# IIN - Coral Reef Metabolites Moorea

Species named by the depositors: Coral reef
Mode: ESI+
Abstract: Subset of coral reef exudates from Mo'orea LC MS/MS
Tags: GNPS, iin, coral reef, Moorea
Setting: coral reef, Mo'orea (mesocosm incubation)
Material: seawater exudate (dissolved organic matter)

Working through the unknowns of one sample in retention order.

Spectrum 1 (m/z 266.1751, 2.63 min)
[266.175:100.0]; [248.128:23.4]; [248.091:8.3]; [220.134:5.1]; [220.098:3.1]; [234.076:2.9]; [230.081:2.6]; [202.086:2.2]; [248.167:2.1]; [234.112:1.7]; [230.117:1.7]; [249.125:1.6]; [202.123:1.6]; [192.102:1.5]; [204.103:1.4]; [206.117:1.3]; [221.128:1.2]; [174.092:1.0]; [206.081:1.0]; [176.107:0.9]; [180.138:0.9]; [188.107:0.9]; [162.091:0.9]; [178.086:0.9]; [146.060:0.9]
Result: Ion formula probably C15H24NO3+.

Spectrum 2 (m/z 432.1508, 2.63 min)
[379.103:100.0] <C18H19O9+ (2 H2O + NH3 lost)>; [397.111:97.6]; [333.097:89.6] <C17H17O7+ (CH9NO4 lost)>; [351.108:80.2] <C17H19O8+ (CH7NO3 lost)>; [361.090:61.7]; [305.102:50.4] <C16H17O6+>; [369.120:42.9] <C17H21O9+ (CH5NO2 lost)>; [287.091:39.9] <C16H15O5+>; [289.109:38.2] <C16H17O5+>; [315.086:36.8] <C17H15O6+>; [259.097:36.0] <C15H15O4+>; [333.134:33.8]; [379.141:32.9]; [415.122:32.6]; [217.087:29.6] <C13H13O3+>; [291.087:28.4] <C15H15O6+>; [351.070:27.6] <C16H15O9+ (C2H11NO2 lost)>; [361.129:26.6]; [273.112:25.4] <C16H17O4+>; [263.092:25.2] <C14H15O5+>; [309.097:23.2] <C15H17O7+>; [271.097:22.3] <C16H15O4+>; [287.128:22.0] <C17H19O4+>; [201.091:21.8] <C13H13O2+>; [245.082:21.4]; [315.122:21.2]; [343.120:21.0]; [109.065:20.8] <C7H9O+>
Result: Ion C18H26NO11+, likely [M+NH4]+ of C18H22O11; structure open. (p = 0.90)

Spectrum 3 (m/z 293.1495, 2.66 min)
[293.151:100.0] <precursor>; [157.086:21.3] <C8H13O3+>; [275.139:20.4] <C15H19N2O3+ (H2O lost)>; [247.145:10.0] <C14H19N2O2+ (CH2O2 lost)>; [216.123:8.5] <C10H18NO4+ (C5H3N lost)>; [275.103:5.1]; [125.060:4.2] <C7H9O2+>; [181.085:3.5] <C10H13O3+>; [139.075:2.4] <C8H11O2+>; [247.107:2.3] <C13H15N2O3+ (C2H6O lost)>; [261.124:2.3] <C14H17N2O3+ (CH4O lost)>; [169.086:2.3] <C9H13O3+>; [231.151:2.3]; [124.076:2.0] <C7H10NO+>; [257.127:2.0]; [233.093:1.8] <C12H13N2O3+ (C3H8O lost)>; [161.096:1.6] <C11H13O+>; [233.129:1.6] <C13H17N2O2+ (C2H4O2 lost)>; [276.123:1.6] <C15H18NO4+ (NH3 lost)>; [249.161:1.5] <C14H21N2O2+ (CO2 lost)>; [122.060:1.5] <C7H8NO+>; [248.129:1.5] <C14H18NO3+ (CH3NO lost)>; [159.081:1.5] <C11H11O+>; [109.065:1.5] <C7H9O+>; [105.070:1.4] <C8H9+>; [147.081:1.3] <C10H11O+>; [151.076:1.3] <C9H11O2+>; [187.112:1.3] <C13H15O+>
Result: Composition C15H21N2O4+; not identified further. A better scan would help confirm this. (p = 0.96)

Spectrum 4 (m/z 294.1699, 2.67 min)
[294.170:100.0] <precursor>; [276.124:5.7]; [179.107:3.8] <C11H15O2+>; [276.160:3.7] <C16H22NO3+ (H2O lost)>; [177.076:3.1]; [276.088:2.5]; [277.118:2.4]; [230.154:1.9] <C15H20NO+ (CH2O2 + H2O lost)>; [96.081:1.8] <C6H10N+>; [157.086:1.7] <C8H13O3+>; [258.112:1.6]; [230.117:1.6] <C14H16NO2+ (C2H8O2 lost)>; [115.076:1.6] <C6H11O2+>; [248.168:1.5]; [248.128:1.4] <C14H18NO3+ (C2H6O lost)>; [248.092:1.3]; [141.055:1.3] <C7H9O3+>; [158.090:1.2]; [113.060:1.2] <C6H9O2+>; [159.065:1.2] <C7H11O4+>; [232.134:1.1] <C14H18NO2+ (C2H6O2 lost)>; [95.049:1.1] <C6H7O+>; [234.114:1.1]; [98.984:1.1]; [232.097:1.1] <C13H14NO3+ (C3H10O lost)>; [97.065:1.0] <C6H9O+>; [165.092:1.0] <C10H13O2+>; [99.044:1.0] <C5H7O2+>
Result: Ion formula probably C16H24NO4+. (p = 0.76)

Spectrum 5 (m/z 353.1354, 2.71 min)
[335.123:100.0] <C16H19N2O6+ (H2O lost)>; [353.133:83.4] <precursor>; [307.127:26.0]; [335.161:25.6]; [317.110:25.2]; [289.112:23.9]; [336.110:18.7] <C16H18NO7+ (NH3 lost)>; [318.098:14.1] <C16H16NO6+ (H2O + NH3 lost)>; [291.133:13.4]; [317.147:11.8]; [243.102:11.7] <C15H15O3+>; [173.096:10.7] <C12H13O+>; [293.112:10.6]; [201.091:10.5] <C13H13O2+>; [290.103:10.5] <C15H16NO5+ (CH5NO2 lost)>; [246.112:10.5] <C14H16NO3+>; [138.092:9.9] <C8H12NO+>; [271.098:9.5]; [215.107:9.4] <C14H15O2+>; [336.150:9.3]; [308.113:9.0] <C15H18NO6+ (CH3NO lost)>; [124.076:8.8] <C7H10NO+>; [189.091:8.7] <C12H13O2+>; [147.080:8.5] <C10H11O+>; [95.049:8.2] <C6H7O+>; [187.075:8.2] <C12H11O2+>; [187.112:7.8] <C13H15O+>; [175.076:7.7] <C11H11O2+>
Result: Ion formula probably C16H21N2O7+. (p = 0.60)

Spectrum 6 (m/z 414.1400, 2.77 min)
[379.099:100.0]; [333.097:66.1] <C17H17O7+ (CH7NO3 lost)>; [397.109:60.5]; [361.128:56.2]; [379.141:51.6]; [361.091:50.2] <C18H17O8+ (2 H2O + NH3 lost)>; [351.108:47.2] <C17H19O8+ (CH5NO2 lost)>; [315.123:43.0]; [315.086:40.4] <C17H15O6+ (CH9NO4 lost)>; [333.134:36.4]; [396.123:36.1]; [111.044:32.3] <C6H7O2+>; [97.029:29.5] <C5H5O2+>; [343.119:28.6]; [414.141:26.9] <precursor>; [287.095:26.3]; [173.081:25.5] <C8H13O4+>; [378.120:25.5] <C18H20NO8+ (2 H2O lost)>; [297.112:25.4]; [259.096:23.5] <C15H15O4+>; [287.128:23.5] <C17H19O4+>; [141.055:22.9] <C7H9O3+>; [305.102:22.3] <C16H17O6+>; [350.124:19.8] <C17H20NO7+ (CH2O2 + H2O lost)>; [243.102:19.5] <C15H15O3+>; [343.081:19.0] <C18H15O7+ (H9NO3 lost)>; [397.156:17.9]; [241.086:17.3] <C15H13O3+>
Result: Composition C18H24NO10+; not identified further. (p = 0.96)

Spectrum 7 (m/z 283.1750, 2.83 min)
[89.060:100.0] <C4H9O2+ from *CCOCCO>; [133.086:44.1] <C6H13O3+ from *CCOCCOCCO>; [177.113:8.3] <C8H17O4+ from *CCOCCOCCOCCO>; [265.120:7.4]; [194.117:4.4]; [176.107:3.1]; [266.101:2.9]; [265.155:2.7]; [87.044:2.7]; [238.107:2.6]; [147.092:2.2]; [220.097:2.2]; [149.096:2.2]; [107.070:2.1]; [177.091:2.0]; [219.103:2.0]; [192.103:1.9]; [237.124:1.9]; [147.081:1.8]; [159.081:1.8]; [237.077:1.8]; [135.081:1.8]; [105.070:1.7]; [191.071:1.7]; [163.076:1.7]; [239.149:1.7]; [95.049:1.6]; [205.086:1.6]
Result: [M+H]+ of C12H26O7, probably Hexaethylene glycol, OCCOCCOCCOCCOCCOCCO. Likely class: Organooxygen compounds. (p = 0.82).
Chance of each structure for C12H26O7 [M+H]+: 0.82 Hexaethylene glycol, OCCOCCOCCOCCOCCOCCO; 0.18 something else

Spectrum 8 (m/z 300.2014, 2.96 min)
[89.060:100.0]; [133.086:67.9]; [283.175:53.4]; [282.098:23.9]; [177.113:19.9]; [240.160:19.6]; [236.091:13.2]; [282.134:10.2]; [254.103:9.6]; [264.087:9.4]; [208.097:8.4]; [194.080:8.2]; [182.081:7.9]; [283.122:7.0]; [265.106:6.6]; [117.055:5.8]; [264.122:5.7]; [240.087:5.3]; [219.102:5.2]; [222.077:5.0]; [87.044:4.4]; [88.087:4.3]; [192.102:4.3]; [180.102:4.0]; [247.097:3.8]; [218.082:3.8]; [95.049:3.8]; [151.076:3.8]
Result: Losses from the precursor: NH3 to 283.175. By mass alone: 89.060 C4H9O2+. Often a marker: 89.060 (polyethylene glycol unit); isomers are possible. No formula scored well. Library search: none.

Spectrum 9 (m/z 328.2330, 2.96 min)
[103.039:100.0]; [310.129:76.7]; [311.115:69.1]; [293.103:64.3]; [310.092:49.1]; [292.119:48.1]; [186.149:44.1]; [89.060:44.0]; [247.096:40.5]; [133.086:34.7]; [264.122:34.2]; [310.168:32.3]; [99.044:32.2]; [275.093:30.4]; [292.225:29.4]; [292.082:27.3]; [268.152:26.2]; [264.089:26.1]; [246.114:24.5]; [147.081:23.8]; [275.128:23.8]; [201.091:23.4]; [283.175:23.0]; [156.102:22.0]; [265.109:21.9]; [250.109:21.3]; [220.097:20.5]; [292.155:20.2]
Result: Composition C14H34NO7+; not identified further. A better scan would help confirm this.

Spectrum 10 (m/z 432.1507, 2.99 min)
[397.110:100.0]; [351.108:98.8] <C17H19O8+ (CH7NO3 lost)>; [379.099:94.7]; [333.097:70.3] <C17H17O7+ (CH9NO4 lost)>; [333.133:51.6]; [379.146:44.3] <C15H25NO10+•>; [305.103:41.2] <C16H17O6+>; [369.117:38.9]; [287.091:37.7] <C16H15O5+>; [361.130:36.6]; [315.123:34.2]; [323.112:34.1] <C16H19O7+>; [291.086:33.0] <C15H15O6+>; [397.152:32.2]; [315.086:30.9] <C17H15O6+>; [361.089:30.8]; [289.107:29.6] <C16H17O5+>; [351.145:28.9]; [415.124:26.3] <C18H23O11+ (NH3 lost)>; [273.112:25.7] <C16H17O4+>; [245.081:25.4]; [201.091:24.5] <C13H13O2+>; [271.097:24.1] <C16H15O4+>; [231.102:23.4] <C14H15O3+>; [259.097:23.4] <C15H15O4+>; [337.091:23.4] <C16H17O8+ (C2H9NO3 lost)>; [273.076:22.5] <C15H13O5+>; [245.118:22.3] <C15H17O3+>
Result: Composition C18H26NO11+; not identified further. (p = 0.95)

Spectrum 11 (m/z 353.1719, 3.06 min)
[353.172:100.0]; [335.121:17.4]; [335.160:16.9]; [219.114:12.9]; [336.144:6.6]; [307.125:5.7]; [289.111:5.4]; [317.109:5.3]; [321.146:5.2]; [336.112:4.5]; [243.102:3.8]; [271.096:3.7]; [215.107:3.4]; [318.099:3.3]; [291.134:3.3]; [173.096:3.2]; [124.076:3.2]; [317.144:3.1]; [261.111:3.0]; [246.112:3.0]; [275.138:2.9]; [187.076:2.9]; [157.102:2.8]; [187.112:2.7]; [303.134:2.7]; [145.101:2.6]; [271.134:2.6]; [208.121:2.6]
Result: Losses from the precursor: H2O to 335.160, CH4O to 321.146. By mass alone: 157.102 C12H13+, 145.101 C11H13+, 124.076 C7H10NO+. No formula scored well. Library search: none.

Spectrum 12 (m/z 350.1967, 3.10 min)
[350.198:100.0] <precursor>; [332.187:8.8] <C19H26NO4+ (H2O lost)>; [332.153:3.1]; [332.120:3.1]; [297.098:2.4]; [269.103:2.1]; [333.145:2.1]; [286.110:1.5]; [304.121:1.5]; [279.086:1.5]; [251.092:1.5] <C13H15O5+ (C6H13N lost)>; [315.107:1.4]; [304.158:1.4]; [124.112:1.4] <C8H14N+>; [95.049:1.3] <C6H7O+>; [109.065:1.3] <C7H9O+>; [314.140:1.3]; [181.086:1.2] <C10H13O3+>; [288.198:1.2]; [83.049:1.2] <C5H7O+>; [205.086:1.1] <C12H13O3+>; [96.081:1.1] <C6H10N+>; [287.113:1.1]; [121.065:1.1] <C8H9O+>; [315.138:1.0]; [111.044:1.0] <C6H7O2+>; [297.134:1.0]; [105.070:1.0] <C8H9+>
Result: Ion formula probably C19H28NO5+. (p = 0.85)

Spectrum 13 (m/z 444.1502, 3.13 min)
[409.106:100.0]; [363.108:73.8] <C18H19O8+ (CH7NO3 lost)>; [391.096:64.1]; [391.148:57.1] <C16H25NO10+•>; [345.096:54.1] <C18H17O7+ (CH9NO4 lost)>; [345.135:45.8]; [409.154:42.4]; [381.118:39.1] <C18H21O9+ (CH5NO2 lost)>; [317.102:37.8] <C17H17O6+>; [111.045:36.0] <C6H7O2+>; [373.089:35.8]; [373.131:33.1]; [363.146:30.5]; [141.055:30.2] <C7H9O3+>; [427.120:28.0]; [327.086:28.0] <C18H15O6+>; [271.098:27.9] <C16H15O4+>; [273.113:27.3] <C16H17O4+>; [227.107:26.5] <C15H15O2+>; [285.113:24.7] <C17H17O4+>; [99.044:24.7] <C5H7O2+>; [335.113:23.9] <C17H19O7+>; [317.139:23.5] <C18H21O5+>; [427.163:23.3]; [299.091:23.2] <C17H15O5+>; [299.129:23.1] <C18H19O4+>; [275.092:22.7] <C15H15O5+>; [327.123:21.9]
Result: Composition C19H26NO11+; not identified further. (p = 1.00)

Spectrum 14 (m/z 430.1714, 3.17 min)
[395.139:100.0]; [377.125:91.9] <C19H21O8+ (2 H2O + NH3 lost)>; [331.118:80.6] <C18H19O6+ (CH9NO4 lost)>; [349.129:63.7] <C18H21O7+ (CH7NO3 lost)>; [395.096:56.4]; [349.092:50.3] <C17H17O8+ (C2H11NO2 lost)>; [359.113:46.7] <C19H19O7+ (H9NO3 lost)>; [377.080:35.3]; [430.168:33.8] <precursor>; [111.044:33.2] <C6H7O2+>; [285.112:33.1] <C17H17O4+>; [303.122:32.8] <C17H19O5+>; [367.143:32.5]; [413.107:31.3]; [313.107:28.0] <C18H17O5+>; [335.113:26.2] <C17H19O7+ (C2H9NO3 lost)>; [331.081:25.7] <C17H15O7+ (C2H13NO3 lost)>; [413.155:25.7]; [289.107:25.5] <C16H17O5+>; [303.087:25.3] <C16H15O6+>; [243.102:24.6]; [367.102:24.1] <C17H19O9+ (C2H9NO lost)>; [275.092:23.5]; [321.096:23.5] <C16H17O7+>; [317.102:22.8] <C17H17O6+>; [101.060:21.8] <C5H9O2+>; [269.117:21.4] <C17H17O3+>; [191.070:21.1] <C11H11O3+>
Result: Ion C19H28NO10+, likely [M+NH4]+ of C19H24O10; structure open. (p = 0.97)

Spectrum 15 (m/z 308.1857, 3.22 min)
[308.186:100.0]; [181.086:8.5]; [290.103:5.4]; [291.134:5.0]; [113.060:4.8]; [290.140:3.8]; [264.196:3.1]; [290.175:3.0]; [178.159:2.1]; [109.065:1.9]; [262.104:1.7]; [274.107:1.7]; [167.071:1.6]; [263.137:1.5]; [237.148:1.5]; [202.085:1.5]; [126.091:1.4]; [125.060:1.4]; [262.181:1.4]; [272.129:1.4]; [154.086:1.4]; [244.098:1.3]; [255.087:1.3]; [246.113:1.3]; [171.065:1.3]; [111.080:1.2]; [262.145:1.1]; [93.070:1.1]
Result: Reads as metal adduct ion. (p = 0.57)

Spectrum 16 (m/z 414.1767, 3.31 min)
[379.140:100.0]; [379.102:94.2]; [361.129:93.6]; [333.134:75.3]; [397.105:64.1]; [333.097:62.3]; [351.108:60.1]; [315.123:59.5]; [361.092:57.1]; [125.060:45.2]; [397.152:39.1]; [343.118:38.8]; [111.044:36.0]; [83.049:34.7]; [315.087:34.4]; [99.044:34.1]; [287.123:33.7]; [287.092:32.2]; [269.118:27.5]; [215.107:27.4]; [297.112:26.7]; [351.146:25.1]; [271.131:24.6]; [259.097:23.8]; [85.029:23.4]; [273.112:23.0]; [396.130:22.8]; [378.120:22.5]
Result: Losses from the precursor: H2O + NH3 to 379.140. By mass alone: 125.060 C7H9O2+, 111.044 C6H7O2+, 99.044 C5H7O2+, 85.029 C4H5O2+, 83.049 C5H7O+. No formula scored well. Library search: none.

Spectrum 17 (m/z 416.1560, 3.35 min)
[381.116:100.0]; [335.113:87.9] <C17H19O7+ (CH7NO3 lost)>; [363.108:79.6] <C18H19O8+ (2 H2O + NH3 lost)>; [317.102:64.5] <C17H17O6+ (CH9NO4 lost)>; [363.145:47.5]; [289.107:42.7] <C16H17O5+>; [353.124:42.1] <C17H21O8+ (CH5NO2 lost)>; [399.125:40.6]; [345.097:31.9] <C18H17O7+ (H9NO3 lost)>; [345.135:31.8]; [261.113:28.3] <C15H17O4+>; [381.157:26.7]; [317.139:26.3]; [271.097:26.0] <C16H15O4+>; [243.102:24.3] <C15H15O3+>; [299.128:22.8]; [299.092:22.7] <C17H15O5+>; [275.092:22.5] <C15H15O5+>; [321.096:20.8] <C16H17O7+ (C2H9NO3 lost)>; [307.119:20.1] <C16H19O6+>; [327.124:19.5]; [335.150:19.4]; [257.083:19.3]; [273.112:19.1] <C16H17O4+>; [215.106:17.8] <C14H15O2+>; [245.117:17.0] <C15H17O3+>; [231.102:16.6] <C14H15O3+>; [227.108:16.1] <C15H15O2+>
Result: Ion C18H26NO10+, likely [M+NH4]+ of C18H22O10; structure open. (p = 0.99)

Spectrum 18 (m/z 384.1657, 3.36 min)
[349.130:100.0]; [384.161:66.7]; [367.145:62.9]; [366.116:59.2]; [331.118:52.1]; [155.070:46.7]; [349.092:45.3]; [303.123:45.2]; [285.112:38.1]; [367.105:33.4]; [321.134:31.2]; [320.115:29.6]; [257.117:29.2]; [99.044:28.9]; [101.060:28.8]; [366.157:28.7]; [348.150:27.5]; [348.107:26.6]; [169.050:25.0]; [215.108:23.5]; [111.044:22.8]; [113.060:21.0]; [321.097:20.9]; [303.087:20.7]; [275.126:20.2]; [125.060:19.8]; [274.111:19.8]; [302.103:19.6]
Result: Losses from the precursor: H2O + NH3 to 349.130. By mass alone: 155.070 C8H11O3+, 125.060 C7H9O2+, 113.060 C6H9O2+, 111.044 C6H7O2+, 101.060 C5H9O2+, 99.044 C5H7O2+. No formula scored well. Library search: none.

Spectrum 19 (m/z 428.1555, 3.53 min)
[393.115:100.0]; [347.113:62.5] <C18H19O7+ (CH7NO3 lost)>; [411.124:55.2]; [365.124:54.9] <C18H21O8+ (CH5NO2 lost)>; [375.107:53.9] <C19H19O8+ (2 H2O + NH3 lost)>; [375.145:43.8]; [329.102:41.6] <C18H17O6+ (CH9NO4 lost)>; [87.044:39.5] <C4H7O2+>; [113.023:37.5] <C5H5O3+>; [127.039:36.6] <C6H7O3+>; [393.157:36.0]; [301.107:35.3] <C17H17O5+>; [247.080:34.5]; [329.139:34.2]; [347.150:33.3]; [319.117:27.0]; [357.136:25.8]; [357.095:25.5]; [283.096:25.3] <C17H15O4+>; [83.049:24.3] <C5H7O+>; [303.122:22.8] <C17H19O5+>; [410.142:22.8]; [227.107:21.6] <C15H15O2+>; [85.029:20.8] <C4H5O2+>; [273.113:20.6] <C16H17O4+>; [187.061:20.2] <C8H11O5+>; [255.102:20.1] <C16H15O3+>; [285.113:19.5] <C17H17O4+>
Result: Ion C19H26NO10+, likely [M+NH4]+ of C19H22O10; structure open. (p = 0.88)
